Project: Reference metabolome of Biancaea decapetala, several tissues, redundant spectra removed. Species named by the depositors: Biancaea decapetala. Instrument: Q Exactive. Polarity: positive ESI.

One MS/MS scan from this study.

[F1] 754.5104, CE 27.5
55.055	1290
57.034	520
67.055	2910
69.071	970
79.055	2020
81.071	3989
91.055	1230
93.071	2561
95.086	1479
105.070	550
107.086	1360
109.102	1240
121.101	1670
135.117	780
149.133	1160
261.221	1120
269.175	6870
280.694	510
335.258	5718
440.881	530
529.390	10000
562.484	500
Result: Best ion formula, uncertain: C41H72NO11+. This spectrum alone may not be enough to confirm it. Confidence 0.55.
Peak assignments: 562.484 = C35H64NO4+ (C6H8O7 lost); 529.390 = C33H53O5+; 335.258 = C21H35O3+; 269.175 = C15H25O4+; 261.221 = C18H29O+; 149.133 = C11H17+; 135.117 = C10H15+; 121.101 = C9H13+; 109.102 = C8H13+; 107.086 = C8H11+; 105.070 = C8H9+; 95.086 = C7H11+; 93.071 = C7H9+; 91.055 = C7H7+; 81.071 = C6H9+; 79.055 = C6H7+; 69.071 = C5H9+; 67.055 = C5H7+; 57.034 = C3H5O+; 55.055 = C4H7+
